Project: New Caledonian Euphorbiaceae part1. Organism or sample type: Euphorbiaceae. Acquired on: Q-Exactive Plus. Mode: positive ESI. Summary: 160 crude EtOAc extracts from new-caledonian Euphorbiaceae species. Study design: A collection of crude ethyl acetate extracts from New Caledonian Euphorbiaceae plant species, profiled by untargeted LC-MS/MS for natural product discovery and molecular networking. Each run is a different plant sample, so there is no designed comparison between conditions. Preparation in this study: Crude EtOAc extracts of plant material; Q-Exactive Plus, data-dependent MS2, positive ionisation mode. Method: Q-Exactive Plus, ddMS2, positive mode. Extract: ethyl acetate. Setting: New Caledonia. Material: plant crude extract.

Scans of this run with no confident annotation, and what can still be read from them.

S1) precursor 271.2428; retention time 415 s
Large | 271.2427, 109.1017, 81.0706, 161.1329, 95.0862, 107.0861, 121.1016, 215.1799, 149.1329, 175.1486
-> Low-mass fragments fit 161.1329 C12H17+, 149.1329 C11H17+, 121.1016 C9H13+, 109.1017 C8H13+, 107.0861 C8H11+, 95.0862 C7H11+, 81.0706 C6H9+. No confident formula. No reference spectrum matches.

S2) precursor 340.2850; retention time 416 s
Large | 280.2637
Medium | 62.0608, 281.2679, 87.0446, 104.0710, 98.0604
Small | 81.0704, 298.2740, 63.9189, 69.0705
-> Low-mass fragments fit 104.0710 C4H10NO2+, 98.0604 C5H8NO+, 87.0446 C4H7O2+, 62.0608 C2H8NO+. No confident formula. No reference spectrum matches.

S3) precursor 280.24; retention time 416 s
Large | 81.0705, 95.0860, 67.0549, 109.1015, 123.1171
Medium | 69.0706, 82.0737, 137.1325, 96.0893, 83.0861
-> Low-mass fragments fit 137.1325 C10H17+, 123.1171 C9H15+, 109.1015 C8H13+, 95.0860 C7H11+, 83.0861 C6H11+, 81.0705 C6H9+, 69.0706 C5H9+, 67.0549 C5H7+. No confident formula. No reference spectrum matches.

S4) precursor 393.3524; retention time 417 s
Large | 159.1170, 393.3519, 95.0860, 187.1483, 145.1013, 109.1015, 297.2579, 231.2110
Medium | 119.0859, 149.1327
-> Low-mass fragments fit 159.1170 C12H15+, 149.1327 C11H17+, 145.1013 C11H13+, 119.0859 C9H11+, 109.1015 C8H13+, 95.0860 C7H11+. No confident formula. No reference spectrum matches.

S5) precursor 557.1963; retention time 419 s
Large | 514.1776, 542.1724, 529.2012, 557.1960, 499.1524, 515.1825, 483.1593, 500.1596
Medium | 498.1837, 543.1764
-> No confident formula. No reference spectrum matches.

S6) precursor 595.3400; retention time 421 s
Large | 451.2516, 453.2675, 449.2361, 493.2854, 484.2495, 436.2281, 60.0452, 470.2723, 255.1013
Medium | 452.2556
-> Low-mass fragments fit 60.0452 C2H6NO+. No confident formula. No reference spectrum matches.

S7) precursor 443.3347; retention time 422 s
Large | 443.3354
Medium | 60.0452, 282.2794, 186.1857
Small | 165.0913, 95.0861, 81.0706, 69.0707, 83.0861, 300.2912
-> Low-mass fragments fit 95.0861 C7H11+, 83.0861 C6H11+, 81.0706 C6H9+, 69.0707 C5H9+, 60.0452 C2H6NO+. No confident formula. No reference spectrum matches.

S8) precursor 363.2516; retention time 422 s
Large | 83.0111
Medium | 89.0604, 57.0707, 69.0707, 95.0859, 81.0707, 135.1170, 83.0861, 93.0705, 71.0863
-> Low-mass fragments fit 135.1170 C10H15+, 95.0859 C7H11+, 93.0705 C7H9+, 89.0604 C4H9O2+, 83.0861 C6H11+, 81.0707 C6H9+, 71.0863 C5H11+, 69.0707 C5H9+, 57.0707 C4H9+. No confident formula. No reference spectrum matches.
